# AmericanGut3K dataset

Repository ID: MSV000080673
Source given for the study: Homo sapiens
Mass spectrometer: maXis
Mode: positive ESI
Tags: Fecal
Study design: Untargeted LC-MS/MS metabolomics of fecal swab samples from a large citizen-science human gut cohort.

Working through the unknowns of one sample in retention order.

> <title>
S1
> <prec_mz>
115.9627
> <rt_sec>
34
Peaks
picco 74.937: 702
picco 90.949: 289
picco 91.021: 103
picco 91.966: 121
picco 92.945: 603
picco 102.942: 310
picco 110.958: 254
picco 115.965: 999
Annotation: Reads as inorganic or metal-containing ion.

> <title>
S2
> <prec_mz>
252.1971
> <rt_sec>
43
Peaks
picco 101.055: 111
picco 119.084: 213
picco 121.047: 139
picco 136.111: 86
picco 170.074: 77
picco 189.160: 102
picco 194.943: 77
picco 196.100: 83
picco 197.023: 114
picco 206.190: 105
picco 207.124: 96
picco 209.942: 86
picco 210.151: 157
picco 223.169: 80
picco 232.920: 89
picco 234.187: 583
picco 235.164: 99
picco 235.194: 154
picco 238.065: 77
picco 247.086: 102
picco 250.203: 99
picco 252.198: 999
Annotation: Precursor loses H2O to 234.187, CH2O2 to 206.190. By mass alone: 136.111 C9H14N+.

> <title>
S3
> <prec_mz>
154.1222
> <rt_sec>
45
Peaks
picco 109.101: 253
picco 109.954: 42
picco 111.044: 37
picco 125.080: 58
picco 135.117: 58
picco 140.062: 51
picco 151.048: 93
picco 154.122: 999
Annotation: The ion is C9H16NO+.

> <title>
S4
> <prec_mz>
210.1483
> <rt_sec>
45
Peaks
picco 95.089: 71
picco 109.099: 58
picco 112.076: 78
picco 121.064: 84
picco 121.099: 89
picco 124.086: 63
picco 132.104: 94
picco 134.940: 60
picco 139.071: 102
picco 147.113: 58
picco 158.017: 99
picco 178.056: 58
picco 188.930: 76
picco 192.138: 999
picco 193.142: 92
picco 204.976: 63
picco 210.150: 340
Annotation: Ion C12H20NO2+, likely [M+H]+ of C12H19NO2; structure open.
Peak formulas, by exact mass: 112.076 C6H10NO+ loss of C6H10O; 121.064 C8H9O+ loss of C4H11NO; 192.138 C12H18NO+ loss of H2O; 210.150 C12H20NO2+ precursor
Candidates for C12H19NO2 [M+H]+, with the chance of each: Bamethan, CCCCNCC(O)c1ccc(O)cc1: 16%; other: 84%

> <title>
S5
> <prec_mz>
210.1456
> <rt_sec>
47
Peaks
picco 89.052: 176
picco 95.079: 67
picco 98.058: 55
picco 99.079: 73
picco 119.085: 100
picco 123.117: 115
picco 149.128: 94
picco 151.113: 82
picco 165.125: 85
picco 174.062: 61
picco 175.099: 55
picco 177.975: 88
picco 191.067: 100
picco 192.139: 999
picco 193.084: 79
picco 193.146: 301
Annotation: By mass alone: 149.128 C6H17N2O2+.

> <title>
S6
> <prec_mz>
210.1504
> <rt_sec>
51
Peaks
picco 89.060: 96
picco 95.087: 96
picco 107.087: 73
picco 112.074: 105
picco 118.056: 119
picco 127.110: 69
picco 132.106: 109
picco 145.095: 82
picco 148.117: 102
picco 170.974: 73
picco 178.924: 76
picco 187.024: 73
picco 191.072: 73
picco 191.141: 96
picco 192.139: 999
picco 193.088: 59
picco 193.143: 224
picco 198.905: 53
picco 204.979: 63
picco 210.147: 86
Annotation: Precursor loses H2O to 192.139. By mass alone: 89.060 C4H9O2+.

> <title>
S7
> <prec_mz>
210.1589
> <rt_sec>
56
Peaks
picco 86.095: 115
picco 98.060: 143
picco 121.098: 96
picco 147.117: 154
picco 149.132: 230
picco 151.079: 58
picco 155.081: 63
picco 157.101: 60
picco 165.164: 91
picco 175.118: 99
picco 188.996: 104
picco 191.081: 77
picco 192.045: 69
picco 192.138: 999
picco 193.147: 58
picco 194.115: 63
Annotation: No annotation.

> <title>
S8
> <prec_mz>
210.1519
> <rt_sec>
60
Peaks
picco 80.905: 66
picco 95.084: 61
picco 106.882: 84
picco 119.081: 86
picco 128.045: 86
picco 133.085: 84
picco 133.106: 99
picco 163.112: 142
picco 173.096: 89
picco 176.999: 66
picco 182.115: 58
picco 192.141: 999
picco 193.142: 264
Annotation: Precursor loses H2O to 192.141.

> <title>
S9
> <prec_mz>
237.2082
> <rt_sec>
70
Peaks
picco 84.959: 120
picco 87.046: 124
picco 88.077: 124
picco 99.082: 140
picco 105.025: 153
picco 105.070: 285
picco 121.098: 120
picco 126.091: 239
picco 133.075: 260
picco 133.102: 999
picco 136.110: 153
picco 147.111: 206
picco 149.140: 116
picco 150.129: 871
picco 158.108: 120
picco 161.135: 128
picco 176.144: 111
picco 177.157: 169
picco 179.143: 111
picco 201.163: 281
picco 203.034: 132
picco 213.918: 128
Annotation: Unassigned.

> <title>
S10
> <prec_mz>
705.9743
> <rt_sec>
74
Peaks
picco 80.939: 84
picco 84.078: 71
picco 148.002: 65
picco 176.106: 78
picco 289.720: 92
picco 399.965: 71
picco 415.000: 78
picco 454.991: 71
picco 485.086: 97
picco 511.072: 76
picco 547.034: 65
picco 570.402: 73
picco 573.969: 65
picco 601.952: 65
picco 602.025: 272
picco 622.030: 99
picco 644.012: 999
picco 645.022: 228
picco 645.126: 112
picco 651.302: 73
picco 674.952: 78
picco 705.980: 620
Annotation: Formula candidates: C19H22FKNO20S2+ 0.99. If right, neutral C19H22FNO20S2, [M+K]+. If C19H22FKNO20S2+: fragment formulas: 511.072 C18H20FO16+, 176.106 C11H14NO+.

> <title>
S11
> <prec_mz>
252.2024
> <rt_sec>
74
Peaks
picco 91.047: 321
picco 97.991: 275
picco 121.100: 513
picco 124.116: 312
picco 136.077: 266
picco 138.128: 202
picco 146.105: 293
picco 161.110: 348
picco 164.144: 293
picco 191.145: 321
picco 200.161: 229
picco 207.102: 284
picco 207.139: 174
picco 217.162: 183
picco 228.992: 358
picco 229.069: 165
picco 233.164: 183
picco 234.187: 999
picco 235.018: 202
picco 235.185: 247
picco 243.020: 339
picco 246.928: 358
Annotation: Unknown.

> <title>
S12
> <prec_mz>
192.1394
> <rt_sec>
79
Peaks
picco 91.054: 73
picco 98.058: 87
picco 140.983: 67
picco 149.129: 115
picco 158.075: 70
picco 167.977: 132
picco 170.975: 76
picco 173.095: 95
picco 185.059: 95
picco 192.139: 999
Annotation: Ion formula probably C12H18NO+. A better scan would help confirm this.

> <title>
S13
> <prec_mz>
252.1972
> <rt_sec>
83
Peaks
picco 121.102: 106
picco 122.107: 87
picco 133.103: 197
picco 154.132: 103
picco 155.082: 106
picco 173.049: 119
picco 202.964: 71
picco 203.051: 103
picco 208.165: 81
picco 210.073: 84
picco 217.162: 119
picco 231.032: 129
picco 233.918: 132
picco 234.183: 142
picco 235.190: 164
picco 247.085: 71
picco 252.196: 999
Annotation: Ion formula probably C15H26NO2+. A better scan would help confirm this.

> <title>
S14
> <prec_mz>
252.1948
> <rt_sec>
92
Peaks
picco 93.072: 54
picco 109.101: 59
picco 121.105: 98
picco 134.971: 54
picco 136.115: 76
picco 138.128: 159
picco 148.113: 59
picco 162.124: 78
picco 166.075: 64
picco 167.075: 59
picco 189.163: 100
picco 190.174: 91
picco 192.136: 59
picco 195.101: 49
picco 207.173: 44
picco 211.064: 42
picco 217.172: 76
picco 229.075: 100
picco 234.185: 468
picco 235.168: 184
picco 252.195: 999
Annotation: Ion formula probably C15H26NO2+.
Peak formulas, by exact mass: 109.101 C8H13+; 138.128 C9H16N+; 189.163 C14H21+ loss of CH5NO2; 207.173 C14H23O+ loss of CH3NO; 234.185 C15H24NO+ loss of H2O; 235.168 C15H23O2+ loss of NH3; 252.195 C15H26NO2+ precursor

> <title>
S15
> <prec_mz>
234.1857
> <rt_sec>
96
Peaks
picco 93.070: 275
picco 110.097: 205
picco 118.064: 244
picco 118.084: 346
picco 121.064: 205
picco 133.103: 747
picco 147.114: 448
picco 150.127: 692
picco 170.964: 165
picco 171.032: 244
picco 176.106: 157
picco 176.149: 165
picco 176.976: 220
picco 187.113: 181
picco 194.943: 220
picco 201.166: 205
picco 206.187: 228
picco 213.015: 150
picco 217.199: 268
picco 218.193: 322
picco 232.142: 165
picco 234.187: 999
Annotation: By mass alone: 150.127 C10H16N+, 110.097 C7H12N+, 93.070 C7H9+.
